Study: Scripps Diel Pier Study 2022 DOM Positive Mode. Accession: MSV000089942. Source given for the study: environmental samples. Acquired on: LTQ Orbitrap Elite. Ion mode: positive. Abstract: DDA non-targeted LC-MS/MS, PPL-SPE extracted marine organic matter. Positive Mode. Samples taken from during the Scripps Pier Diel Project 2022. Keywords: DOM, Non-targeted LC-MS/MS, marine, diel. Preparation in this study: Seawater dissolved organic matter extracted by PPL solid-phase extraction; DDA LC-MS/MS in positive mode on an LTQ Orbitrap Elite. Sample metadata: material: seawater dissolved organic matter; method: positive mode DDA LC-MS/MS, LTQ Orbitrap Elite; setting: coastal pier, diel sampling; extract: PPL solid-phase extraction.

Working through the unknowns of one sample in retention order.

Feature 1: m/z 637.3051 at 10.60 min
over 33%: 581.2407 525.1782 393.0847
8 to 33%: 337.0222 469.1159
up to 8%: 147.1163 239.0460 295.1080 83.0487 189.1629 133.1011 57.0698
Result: [M+H]+ of C33H50O8P2; best candidate, uncertain: CC(C)(C)c1ccc(OP2(=O)OCC3(CO2)COP(=O)(Oc2ccc(C(C)(C)C)cc2C(C)(C)C)OC3)c(C(C)(C)C)c1. A better scan would help confirm this. Confidence 0.60.
Candidates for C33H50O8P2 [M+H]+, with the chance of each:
  CC(C)(C)c1ccc(OP2(=O)OCC3(CO2)COP(=O)(Oc2ccc(C(C)(C)C)cc2C(C)(C)C)OC3)c(C(C)(C)C)c1, p=0.60
  not listed, p=0.40
Annotated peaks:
  147.1163 = C11H15+
  337.0222 = C11H15O8P2+
  393.0847 = C15H23O8P2+
  469.1159 = C21H27O8P2+
  525.1782 = C25H35O8P2+
  581.2407 = C29H43O8P2+ (loss of C4H8)

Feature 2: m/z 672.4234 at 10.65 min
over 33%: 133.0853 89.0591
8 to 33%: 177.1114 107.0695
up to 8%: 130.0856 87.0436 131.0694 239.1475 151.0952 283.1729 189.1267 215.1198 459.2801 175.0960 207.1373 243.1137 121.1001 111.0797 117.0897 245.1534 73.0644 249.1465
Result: Low-mass fragments fit 133.0853 C6H13O3+, 130.0856 C6H12NO2+, 107.0695 C4H11O3+, 89.0591 C4H9O2+, 87.0436 C4H7O2+. Commonly read as 133.0853 (polyethylene glycol unit), 89.0591 (polyethylene glycol unit), though other structures fit.

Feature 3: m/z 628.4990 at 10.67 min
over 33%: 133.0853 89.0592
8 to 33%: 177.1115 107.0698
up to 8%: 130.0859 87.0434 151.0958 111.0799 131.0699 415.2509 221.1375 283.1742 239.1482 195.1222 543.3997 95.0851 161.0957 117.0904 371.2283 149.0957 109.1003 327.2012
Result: C32H70NO10+; most likely C32H66O10 as [M+NH4]+. No structure assigned. Likely class: Organooxygen compounds. Confidence 0.81.
Candidates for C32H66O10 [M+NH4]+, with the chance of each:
  CCCCCCCCCCCCCCOCCOCCOCCOCCOCCOCCOCCOCCOCCO, p=0.46
  not listed, p=0.54
Annotated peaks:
  87.0434 = C4H7O2+
  89.0592 = C4H9O2+
  107.0698 = C4H11O3+
  133.0853 = C6H13O3+
  177.1115 = C8H17O4+

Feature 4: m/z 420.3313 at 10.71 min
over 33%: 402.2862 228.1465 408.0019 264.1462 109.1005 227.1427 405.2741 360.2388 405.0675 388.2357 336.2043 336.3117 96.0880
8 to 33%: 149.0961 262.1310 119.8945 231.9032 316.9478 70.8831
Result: Composition C22H46NO6+; not identified further. A better scan would help confirm this.

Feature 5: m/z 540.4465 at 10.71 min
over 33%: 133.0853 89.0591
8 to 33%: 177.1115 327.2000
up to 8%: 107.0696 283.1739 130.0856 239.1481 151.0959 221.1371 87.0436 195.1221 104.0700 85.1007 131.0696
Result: Tentatively CCCCCCCCCCCCCCOCCOCCOCCOCCOCCOCCOCCO or a related isomer (C28H58O8, [M+NH4]+). Likely class: Organooxygen compounds. Confidence 0.59.
Candidates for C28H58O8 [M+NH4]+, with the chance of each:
  CCCCCCCCCCCCCCOCCOCCOCCOCCOCCOCCOCCO, p=0.59
  not listed, p=0.41
Annotated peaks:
  107.0696 = C4H11O3+
  239.1481 = C10H23O6+
  283.1739 = C12H27O7+
  327.2000 = C14H31O8+

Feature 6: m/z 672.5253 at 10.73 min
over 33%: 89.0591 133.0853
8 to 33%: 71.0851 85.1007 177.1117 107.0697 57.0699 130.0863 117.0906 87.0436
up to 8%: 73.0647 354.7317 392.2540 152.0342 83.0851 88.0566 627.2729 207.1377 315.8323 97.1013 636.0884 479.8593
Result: Tentatively CCCCCCCCCCCCCCOCCOCCOCCOCCOCCOCCOCCOCCOCCOCCO or a related isomer (C34H70O11, [M+NH4]+). Likely class: Organooxygen compounds. Confidence 0.58.
Candidates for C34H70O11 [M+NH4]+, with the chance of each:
  CCCCCCCCCCCCCCOCCOCCOCCOCCOCCOCCOCCOCCOCCOCCO, p=0.58
  not listed, p=0.42
Annotated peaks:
  57.0699 = C4H9+
  71.0851 = C5H11+
  73.0647 = C4H9O+
  85.1007 = C6H13+
  87.0436 = C4H7O2+
  89.0591 = C4H9O2+
  107.0697 = C4H11O3+
  117.0906 = C6H13O2+
  133.0853 = C6H13O3+
  152.0342 = C7H6NO3+
  177.1117 = C8H17O4+

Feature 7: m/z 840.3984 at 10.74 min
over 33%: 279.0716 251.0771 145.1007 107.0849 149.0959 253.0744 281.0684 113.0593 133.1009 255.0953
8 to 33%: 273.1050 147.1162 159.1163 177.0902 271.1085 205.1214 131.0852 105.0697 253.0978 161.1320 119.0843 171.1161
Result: Low-mass fragments fit 171.1161 C13H15+, 161.1320 C12H17+, 159.1163 C12H15+, 149.0959 C10H13O+, 147.1162 C11H15+, 145.1007 C11H13+, 133.1009 C10H13+, 131.0852 C10H11+, 113.0593 C6H9O2+, 107.0849 C8H11+, 105.0697 C8H9+.

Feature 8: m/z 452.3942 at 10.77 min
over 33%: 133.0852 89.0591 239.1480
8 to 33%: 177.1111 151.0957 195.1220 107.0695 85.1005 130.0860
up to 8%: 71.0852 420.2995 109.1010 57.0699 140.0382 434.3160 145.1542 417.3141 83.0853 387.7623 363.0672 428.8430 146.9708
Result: Tentatively CCCCCCCCCCCCCCOCCOCCOCCOCCOCCO or a related isomer (C24H50O6, [M+NH4]+). Likely class: Organooxygen compounds. Confidence 0.64.
Candidates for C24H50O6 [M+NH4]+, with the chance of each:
  CCCCCCCCCCCCCCOCCOCCOCCOCCOCCO, p=0.64
  not listed, p=0.36
Annotated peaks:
  71.0852 = C5H11+
  85.1005 = C6H13+
  107.0695 = C4H11O3+
  151.0957 = C6H15O4+
  195.1220 = C8H19O5+
  239.1480 = C10H23O6+

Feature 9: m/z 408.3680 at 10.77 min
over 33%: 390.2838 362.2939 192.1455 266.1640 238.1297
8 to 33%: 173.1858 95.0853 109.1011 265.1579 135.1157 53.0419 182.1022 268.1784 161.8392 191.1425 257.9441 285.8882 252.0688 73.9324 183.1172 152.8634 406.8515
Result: Best ion formula, uncertain: C22H50NO5+. A better scan would help confirm this.

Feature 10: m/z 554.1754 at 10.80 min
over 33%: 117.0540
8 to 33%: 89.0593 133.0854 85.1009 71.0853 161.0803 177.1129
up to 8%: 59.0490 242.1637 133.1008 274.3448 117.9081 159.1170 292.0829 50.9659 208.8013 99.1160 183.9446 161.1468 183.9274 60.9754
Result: Low-mass fragments fit 161.0803 C7H13O4+, 133.0854 C6H13O3+, 117.0540 C5H9O3+, 89.0593 C4H9O2+, 85.1009 C6H13+, 71.0853 C5H11+, 59.0490 C3H7O+. Commonly read as 133.0854 (polyethylene glycol unit), 89.0593 (polyethylene glycol unit), though other structures fit.

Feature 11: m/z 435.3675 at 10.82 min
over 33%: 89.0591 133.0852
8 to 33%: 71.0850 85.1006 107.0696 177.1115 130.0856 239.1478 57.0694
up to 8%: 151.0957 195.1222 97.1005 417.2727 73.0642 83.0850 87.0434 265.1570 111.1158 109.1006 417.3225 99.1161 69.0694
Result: Tentatively CCCCCCCCCCCCCCOCCOCCOCCOCCOCCO or a related isomer (C24H50O6, [M+H]+). Likely class: Organooxygen compounds. Confidence 0.53.
Candidates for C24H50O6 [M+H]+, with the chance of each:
  CCCCCCCCCCCCCCOCCOCCOCCOCCOCCO, p=0.53
  not listed, p=0.47
Annotated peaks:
  57.0694 = C4H9+
  71.0850 = C5H11+
  85.1006 = C6H13+
  97.1005 = C7H13+
  107.0696 = C4H11O3+
  151.0957 = C6H15O4+
  195.1222 = C8H19O5+
  239.1478 = C10H23O6+

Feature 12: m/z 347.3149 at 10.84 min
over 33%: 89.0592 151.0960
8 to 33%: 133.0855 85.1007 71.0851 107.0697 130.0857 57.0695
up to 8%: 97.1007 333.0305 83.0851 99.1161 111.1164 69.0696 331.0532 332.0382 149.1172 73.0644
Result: Likely 2-[2-(2-tetradecoxyethoxy)ethoxy]ethanol, CCCCCCCCCCCCCCOCCOCCOCCO or a close isomer (C20H42O4, [M+H]+). Likely class: Organooxygen compounds. Confidence 0.71.
Candidates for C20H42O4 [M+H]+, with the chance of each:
  2-[2-(2-tetradecoxyethoxy)ethoxy]ethanol, CCCCCCCCCCCCCCOCCOCCOCCO, p=0.71
  not listed, p=0.29
Annotated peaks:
  57.0695 = C4H9+
  71.0851 = C5H11+
  85.1007 = C6H13+
  107.0697 = C4H11O3+
  151.0960 = C6H15O4+

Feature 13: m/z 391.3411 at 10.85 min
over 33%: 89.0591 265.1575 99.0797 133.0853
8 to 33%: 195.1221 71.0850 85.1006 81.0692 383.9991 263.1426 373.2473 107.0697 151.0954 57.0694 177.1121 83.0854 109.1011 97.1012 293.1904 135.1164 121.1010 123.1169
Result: Tentatively 2-[2-[2-(2-tetradecoxyethoxy)ethoxy]ethoxy]ethanol, CCCCCCCCCCCCCCOCCOCCOCCOCCO or a related isomer (C22H46O5, [M+H]+). Confidence 0.50.
Candidates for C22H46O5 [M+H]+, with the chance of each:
  2-[2-[2-(2-tetradecoxyethoxy)ethoxy]ethoxy]ethanol, CCCCCCCCCCCCCCOCCOCCOCCOCCO, p=0.29
  not listed, p=0.71
Annotated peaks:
  57.0694 = C4H9+
  71.0850 = C5H11+
  81.0692 = C6H9+
  83.0854 = C6H11+
  85.1006 = C6H13+
  97.1012 = C7H13+
  99.0797 = C6H11O+
  107.0697 = C4H11O3+
  109.1011 = C8H13+
  121.1010 = C9H13+
  123.1169 = C9H15+
  135.1164 = C10H15+
  151.0954 = C6H15O4+
  195.1221 = C8H19O5+

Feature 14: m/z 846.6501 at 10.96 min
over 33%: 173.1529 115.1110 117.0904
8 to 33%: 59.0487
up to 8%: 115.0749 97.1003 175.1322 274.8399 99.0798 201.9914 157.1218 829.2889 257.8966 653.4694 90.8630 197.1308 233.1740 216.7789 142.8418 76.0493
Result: C43H92NO14+; most likely C43H88O14 as [M+NH4]+. No structure assigned. Likely class: Organooxygen compounds. Confidence 0.81.
Candidates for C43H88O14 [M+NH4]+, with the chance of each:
  CCCCOCC(C)OCC(C)OCC(C)OCC(C)OCC(C)OCC(C)OCC(C)OCC(C)OCC(C)OCC(C)OCC(C)OCC(C)OCC(C)O (in silico), p=0.17
  CCCCOC(C)COC(C)COC(C)COC(C)COC(C)COC(C)COC(C)COC(C)COC(C)COC(C)COC(C)COC(C)COC(C)CO, p=0.09
  not listed, p=0.74
Annotated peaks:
  59.0487 = C3H7O+
  97.1003 = C7H13+
  115.0749 = C6H11O2+
  115.1110 = C7H15O+
  117.0904 = C6H13O2+
  173.1529 = C10H21O2+
  175.1322 = C9H19O3+

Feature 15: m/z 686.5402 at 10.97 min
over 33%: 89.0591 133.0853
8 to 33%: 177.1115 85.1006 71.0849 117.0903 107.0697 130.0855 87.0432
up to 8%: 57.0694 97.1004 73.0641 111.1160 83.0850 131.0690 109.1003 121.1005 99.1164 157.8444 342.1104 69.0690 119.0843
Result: Tentatively CCCCCCCCCCCCCCCOCCOCCOCCOCCOCCOCCOCCOCCOCCOCCO or a related isomer (C35H72O11, [M+NH4]+). Likely class: Organooxygen compounds. Confidence 0.52.
Candidates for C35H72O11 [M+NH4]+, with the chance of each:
  CCCCCCCCCCCCCCCOCCOCCOCCOCCOCCOCCOCCOCCOCCOCCO, p=0.40
  not listed, p=0.60
Annotated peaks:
  57.0694 = C4H9+
  71.0849 = C5H11+
  73.0641 = C4H9O+
  83.0850 = C6H11+
  85.1006 = C6H13+
  87.0432 = C4H7O2+
  89.0591 = C4H9O2+
  97.1004 = C7H13+
  107.0697 = C4H11O3+
  111.1160 = C8H15+
  117.0903 = C6H13O2+
  131.0690 = C6H11O3+
  133.0853 = C6H13O3+
  177.1115 = C8H17O4+

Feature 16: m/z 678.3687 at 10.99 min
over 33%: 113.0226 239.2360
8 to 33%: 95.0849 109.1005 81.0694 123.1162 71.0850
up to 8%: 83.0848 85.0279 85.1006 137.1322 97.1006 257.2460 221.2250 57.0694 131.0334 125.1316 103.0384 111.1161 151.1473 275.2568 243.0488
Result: Best ion formula, uncertain: C32H56NO14+. Confidence 0.51.
Annotated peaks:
  57.0694 = C4H9+
  71.0850 = C5H11+
  81.0694 = C6H9+
  83.0848 = C6H11+
  85.0279 = C4H5O2+
  85.1006 = C6H13+
  95.0849 = C7H11+
  97.1006 = C7H13+
  109.1005 = C8H13+
  113.0226 = C5H5O3+
  123.1162 = C9H15+
  137.1322 = C10H17+
  221.2250 = C16H29+
  239.2360 = C16H31O+
  257.2460 = C16H33O2+

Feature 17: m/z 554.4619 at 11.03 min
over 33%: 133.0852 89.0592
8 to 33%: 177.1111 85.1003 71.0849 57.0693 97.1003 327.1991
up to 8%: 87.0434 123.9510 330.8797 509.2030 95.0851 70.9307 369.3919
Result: Tentatively CCCCCCCCCCCCCCCOCCOCCOCCOCCOCCOCCOCCO or a related isomer (C29H60O8, [M+NH4]+). Likely class: Organooxygen compounds. Confidence 0.62.
Candidates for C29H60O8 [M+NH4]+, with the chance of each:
  CCCCCCCCCCCCCCCOCCOCCOCCOCCOCCOCCOCCO, p=0.62
  not listed, p=0.38
Annotated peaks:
  57.0693 = C4H9+
  71.0849 = C5H11+
  85.1003 = C6H13+
  87.0434 = C4H7O2+
  95.0851 = C7H11+
  97.1003 = C7H13+
  327.1991 = C14H31O8+

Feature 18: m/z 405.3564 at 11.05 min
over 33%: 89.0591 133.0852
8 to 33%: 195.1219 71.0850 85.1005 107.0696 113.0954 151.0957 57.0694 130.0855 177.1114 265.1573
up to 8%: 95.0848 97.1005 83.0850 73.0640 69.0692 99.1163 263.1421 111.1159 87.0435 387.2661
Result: Tentatively 2-[2-[2-(2-pentadecoxyethoxy)ethoxy]ethoxy]ethanol, CCCCCCCCCCCCCCCOCCOCCOCCOCCO or a related isomer (C23H48O5, [M+H]+). Likely class: Organooxygen compounds. Confidence 0.68.
Candidates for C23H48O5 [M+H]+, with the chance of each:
  2-[2-[2-(2-pentadecoxyethoxy)ethoxy]ethoxy]ethanol, CCCCCCCCCCCCCCCOCCOCCOCCOCCO, p=0.68
  not listed, p=0.32
Annotated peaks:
  57.0694 = C4H9+
  71.0850 = C5H11+
  85.1005 = C6H13+
  95.0848 = C7H11+
  107.0696 = C4H11O3+
  113.0954 = C7H13O+
  151.0957 = C6H15O4+
  195.1219 = C8H19O5+

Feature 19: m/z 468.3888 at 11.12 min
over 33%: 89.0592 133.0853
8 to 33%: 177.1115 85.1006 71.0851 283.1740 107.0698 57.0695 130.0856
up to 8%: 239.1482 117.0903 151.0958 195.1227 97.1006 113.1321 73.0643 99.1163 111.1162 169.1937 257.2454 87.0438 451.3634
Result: C24H54NO7+; most likely C24H50O7 as [M+NH4]+. No structure assigned. Likely class: Organooxygen compounds. Confidence 0.81.
Candidates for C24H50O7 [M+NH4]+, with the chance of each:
  Hexaethylene glycol monododecyl ether, CCCCCCCCCCCCOCCOCCOCCOCCOCCOCCO, p=0.33
  CCCCCCCCCCC(C)OCCOCCOCCOCCOCCOCCO (in silico), p=0.05
  not listed, p=0.62
Annotated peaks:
  57.0695 = C4H9+
  71.0851 = C5H11+
  85.1006 = C6H13+
  107.0698 = C4H11O3+
  117.0903 = C6H13O2+
  151.0958 = C6H15O4+
  195.1227 = C8H19O5+
  239.1482 = C10H23O6+
  283.1740 = C12H27O7+

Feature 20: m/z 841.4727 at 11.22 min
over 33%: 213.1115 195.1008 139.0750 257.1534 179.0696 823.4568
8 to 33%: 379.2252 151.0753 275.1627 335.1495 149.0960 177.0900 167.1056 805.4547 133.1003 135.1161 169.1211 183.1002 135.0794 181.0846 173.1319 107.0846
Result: Best ion formula, uncertain: C47H69O13+. This ion alone may not settle the call. Confidence 0.58.
Annotated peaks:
  107.0846 = C8H11+
  133.1003 = C10H13+
  135.0794 = C9H11O+
  135.1161 = C10H15+
  139.0750 = C8H11O2+
  149.0960 = C10H13O+
  151.0753 = C9H11O2+
  167.1056 = C10H15O2+
  169.1211 = C10H17O2+
  173.1319 = C13H17+
  177.0900 = C11H13O2+
  179.0696 = C10H11O3+
  181.0846 = C10H13O3+
  183.1002 = C10H15O3+
  195.1008 = C11H15O3+
  213.1115 = C11H17O4+
  257.1534 = C17H21O2+
  275.1627 = C17H23O3+
  379.2252 = C25H31O3+
  823.4568 = C47H67O12+ (loss of H2O)

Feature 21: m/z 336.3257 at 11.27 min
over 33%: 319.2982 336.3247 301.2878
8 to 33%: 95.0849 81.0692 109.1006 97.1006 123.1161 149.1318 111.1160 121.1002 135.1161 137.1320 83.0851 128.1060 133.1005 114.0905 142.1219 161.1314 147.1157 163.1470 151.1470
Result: Tentatively the lipid FA 22:2 amide (C22H41NO, [M+H]+). Confidence 0.76.
Annotated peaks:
  81.0692 = C6H9+
  83.0851 = C6H11+
  95.0849 = C7H11+
  97.1006 = C7H13+
  109.1006 = C8H13+
  111.1160 = C8H15+
  114.0905 = C6H12NO+
  121.1002 = C9H13+
  123.1161 = C9H15+
  128.1060 = C7H14NO+
  133.1005 = C10H13+
  135.1161 = C10H15+
  137.1320 = C10H17+
  142.1219 = C8H16NO+
  147.1157 = C11H15+
  149.1318 = C11H17+
  151.1470 = C11H19+
  161.1314 = C12H17+
  163.1470 = C12H19+
  301.2878 = C22H37+ (loss of H2O + NH3)
  319.2982 = C22H39O+ (loss of NH3)
  336.3247 = precursor

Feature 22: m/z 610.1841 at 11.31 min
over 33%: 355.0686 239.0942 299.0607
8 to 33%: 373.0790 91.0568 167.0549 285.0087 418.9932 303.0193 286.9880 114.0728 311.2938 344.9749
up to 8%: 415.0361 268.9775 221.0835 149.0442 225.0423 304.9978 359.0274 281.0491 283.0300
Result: Likely siloxane background ion. Confidence 0.95.
